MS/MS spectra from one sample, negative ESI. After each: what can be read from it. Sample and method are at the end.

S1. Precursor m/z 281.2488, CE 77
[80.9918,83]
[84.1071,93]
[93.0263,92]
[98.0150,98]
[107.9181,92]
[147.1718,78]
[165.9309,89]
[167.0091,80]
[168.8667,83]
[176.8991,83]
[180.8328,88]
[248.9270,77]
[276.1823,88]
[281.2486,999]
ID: Tentative composition C18H33O2-. RT 16.7 min.

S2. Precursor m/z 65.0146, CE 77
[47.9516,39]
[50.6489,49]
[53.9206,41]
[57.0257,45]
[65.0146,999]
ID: C3HN2-; most likely C3H2N2 as [M-H]-. No structure assigned. RT 16.7 min.

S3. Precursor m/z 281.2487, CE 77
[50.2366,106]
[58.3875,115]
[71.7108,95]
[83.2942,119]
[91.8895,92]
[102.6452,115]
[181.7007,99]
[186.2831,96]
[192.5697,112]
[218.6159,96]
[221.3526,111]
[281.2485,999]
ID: Tentative composition C18H33O2-. A better scan would help confirm this. RT 16.7 min.

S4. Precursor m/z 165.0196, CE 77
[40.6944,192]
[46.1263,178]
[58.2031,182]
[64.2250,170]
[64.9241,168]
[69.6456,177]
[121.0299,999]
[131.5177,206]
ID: Ion formula C8H5O4-; adduct and structure open. A better scan would help confirm this. Much of the strong signal is not assigned to this ion. RT 16.7 min.

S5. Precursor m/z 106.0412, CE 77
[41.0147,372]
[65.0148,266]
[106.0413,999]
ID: C5H4N3-; most likely C5H5N3 as [M-H]-. No structure assigned. Estimated probability 0.89. RT 16.7 min.
Possible structures for C5H5N3 [M-H]- (probability): 5-ethynyl-1H-imidazol-2-amine, C#Cc1cnc(N)[nH]1, p=10% | CC(CC#N)=NC#N (in silico), p=4% | not listed, p=86%
Annotated peaks: 106.0413: precursor | 65.0148: C3HN2-

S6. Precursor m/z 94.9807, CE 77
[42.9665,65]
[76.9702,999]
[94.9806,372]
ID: Ion formula CH3O3S-; adduct and structure open. A better scan would help confirm this. Estimated probability 0.98. RT 16.7 min.
Possible structures for CH4O3S [M-H]- (probability): Methanesulfonic acid, CS(=O)(=O)O, p=24% | C=S(=O)(O)O, p=4% | not listed, p=72%
Annotated peaks: 94.9806: precursor | 76.9702: CHO2S-

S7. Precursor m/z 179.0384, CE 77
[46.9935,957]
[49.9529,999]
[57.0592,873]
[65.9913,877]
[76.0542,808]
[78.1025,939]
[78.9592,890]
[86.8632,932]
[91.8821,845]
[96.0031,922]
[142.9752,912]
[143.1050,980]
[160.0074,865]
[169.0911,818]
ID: Tentative composition C6H11O4S-. A better scan would help confirm this. Much of the strong signal is not assigned to this ion. RT 16.7 min.

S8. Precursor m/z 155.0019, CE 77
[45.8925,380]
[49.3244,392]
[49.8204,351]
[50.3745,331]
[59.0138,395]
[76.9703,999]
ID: Tentative composition C3H7O5S-. RT 16.7 min.

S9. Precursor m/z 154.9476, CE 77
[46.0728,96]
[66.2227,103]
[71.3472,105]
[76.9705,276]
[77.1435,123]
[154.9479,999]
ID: Tentative composition C2H3O4S2-. A better scan would help confirm this. The spectrum may be mixed. RT 16.8 min.

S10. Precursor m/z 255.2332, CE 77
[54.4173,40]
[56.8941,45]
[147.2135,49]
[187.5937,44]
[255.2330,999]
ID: Ion formula C16H31O2-; adduct and structure open. A better scan would help confirm this. RT 16.7 min.

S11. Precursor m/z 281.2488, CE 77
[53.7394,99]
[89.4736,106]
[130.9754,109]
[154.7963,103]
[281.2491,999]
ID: Ion formula C18H33O2-; adduct and structure open. A better scan would help confirm this. RT 16.8 min.

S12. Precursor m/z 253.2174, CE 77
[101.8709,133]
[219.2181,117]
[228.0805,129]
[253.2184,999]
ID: Ion formula C16H29O2-; adduct and structure open. RT 16.7 min.

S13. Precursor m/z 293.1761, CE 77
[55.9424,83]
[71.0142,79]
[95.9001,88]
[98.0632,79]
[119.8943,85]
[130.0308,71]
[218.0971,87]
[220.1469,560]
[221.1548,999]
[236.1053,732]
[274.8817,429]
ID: Candidate ion formulas, none certain: C17H25O4-, score 0.89. Under C17H25O4-: fragments: 221.1548 C14H21O2-, 71.0142 C3H3O2-. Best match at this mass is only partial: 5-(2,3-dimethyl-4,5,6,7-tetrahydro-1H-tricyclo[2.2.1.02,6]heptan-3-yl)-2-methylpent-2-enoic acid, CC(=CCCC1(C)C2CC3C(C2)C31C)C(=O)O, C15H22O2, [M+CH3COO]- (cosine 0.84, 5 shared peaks). RT 16.7 min.

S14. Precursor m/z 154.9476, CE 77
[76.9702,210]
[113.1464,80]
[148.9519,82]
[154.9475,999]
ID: Tentative composition C2H3O4S2-. A better scan would help confirm this. Estimated probability 0.87. The spectrum may be mixed. RT 16.7 min.
Annotated peaks: 154.9475: precursor | 76.9702: CHO2S-

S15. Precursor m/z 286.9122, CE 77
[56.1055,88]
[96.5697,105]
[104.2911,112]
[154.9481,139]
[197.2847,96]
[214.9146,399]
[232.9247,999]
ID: Likely inorganic or metal-containing ion. A better scan would help confirm this. Estimated probability 0.78. RT 16.8 min.

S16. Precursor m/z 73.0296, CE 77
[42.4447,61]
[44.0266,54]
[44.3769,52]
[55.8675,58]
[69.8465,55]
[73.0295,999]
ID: Tentative composition C3H5O2-. A better scan would help confirm this. RT 16.8 min.

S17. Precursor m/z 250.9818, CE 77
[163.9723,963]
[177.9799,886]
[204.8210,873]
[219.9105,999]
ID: Likely inorganic or metal-containing ion. Estimated probability 0.65. RT 16.7 min.

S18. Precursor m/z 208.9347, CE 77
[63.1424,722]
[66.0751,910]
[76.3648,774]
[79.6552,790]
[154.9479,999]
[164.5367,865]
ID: Tentative composition C5H3Cl2N2OS-. A better scan would help confirm this. Much of the strong signal is not assigned to this ion. RT 16.7 min.

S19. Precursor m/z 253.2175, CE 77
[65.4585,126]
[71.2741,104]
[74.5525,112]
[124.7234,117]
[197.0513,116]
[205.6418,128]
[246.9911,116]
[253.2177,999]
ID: Tentative composition C16H29O2-. A better scan would help confirm this. RT 16.7 min.

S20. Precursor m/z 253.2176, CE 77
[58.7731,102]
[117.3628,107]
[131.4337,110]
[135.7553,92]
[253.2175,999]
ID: Ion formula C16H29O2-; adduct and structure open. A better scan would help confirm this. RT 16.8 min.

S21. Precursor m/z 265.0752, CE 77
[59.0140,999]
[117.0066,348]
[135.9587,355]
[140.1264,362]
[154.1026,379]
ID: Ion formula C10H17O6S-; adduct and structure open. A better scan would help confirm this. RT 16.8 min.

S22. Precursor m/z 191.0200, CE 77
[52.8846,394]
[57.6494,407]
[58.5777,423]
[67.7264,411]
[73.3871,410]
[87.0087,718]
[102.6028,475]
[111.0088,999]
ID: [M-H]- of C6H8O7, probably Citric acid, O=C(O)CC(O)(CC(=O)O)C(=O)O. Much of the strong signal is not assigned to this ion. RT 16.8 min.

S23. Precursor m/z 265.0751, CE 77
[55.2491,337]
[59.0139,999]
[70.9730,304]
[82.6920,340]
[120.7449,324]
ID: Ion formula C10H17O6S-; adduct and structure open. A better scan would help confirm this. Much of the strong signal is not assigned to this ion. RT 16.7 min.

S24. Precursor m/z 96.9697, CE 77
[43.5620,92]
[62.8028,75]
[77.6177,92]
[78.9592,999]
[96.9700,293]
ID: Tentative composition CH2ClO3-. A better scan would help confirm this. Estimated probability 0.87. RT 16.8 min.
Possible structures for CH3ClO3 [M-H]- (probability): chloromethanetriol, OC(O)(O)Cl, p=21% | not listed, p=79%
Annotated peaks: 96.9700: precursor | 78.9592: CClO2-

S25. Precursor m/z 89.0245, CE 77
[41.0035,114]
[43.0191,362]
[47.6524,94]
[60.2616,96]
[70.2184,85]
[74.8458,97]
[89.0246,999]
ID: Ion formula C3H5O3-; adduct and structure open. Estimated probability 1.00. RT 16.8 min.
Annotated peaks: 89.0246: precursor | 43.0191: C2H3O- | 41.0035: C2HO-

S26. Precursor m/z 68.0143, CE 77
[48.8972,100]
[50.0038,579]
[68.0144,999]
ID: C3H2NO-; most likely C3H3NO as [M-H]-. No structure assigned. A better scan would help confirm this. Estimated probability 0.86. RT 16.8 min.
Annotated peaks: 68.0144: precursor | 50.0038: C3N-

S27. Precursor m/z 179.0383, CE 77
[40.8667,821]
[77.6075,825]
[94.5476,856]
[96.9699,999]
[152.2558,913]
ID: Tentative composition C6H11O4S-. A better scan would help confirm this. Much of the strong signal is not assigned to this ion. RT 16.7 min.

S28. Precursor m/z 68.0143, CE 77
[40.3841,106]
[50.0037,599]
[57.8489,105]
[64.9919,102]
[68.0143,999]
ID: C3H2NO-; most likely C3H3NO as [M-H]-. No structure assigned. A better scan would help confirm this. Estimated probability 0.86. RT 16.7 min.
Annotated peaks: 68.0143: precursor | 50.0037: C3N-

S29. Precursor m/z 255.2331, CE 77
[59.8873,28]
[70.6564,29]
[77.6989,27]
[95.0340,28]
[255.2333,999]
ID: Ion formula C16H31O2-; adduct and structure open. A better scan would help confirm this. RT 16.8 min.

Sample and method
MS platform: Thermo Orbitrap Exploris 240
Run type: pooled QC
This injection: material: Bacterial cells
Title: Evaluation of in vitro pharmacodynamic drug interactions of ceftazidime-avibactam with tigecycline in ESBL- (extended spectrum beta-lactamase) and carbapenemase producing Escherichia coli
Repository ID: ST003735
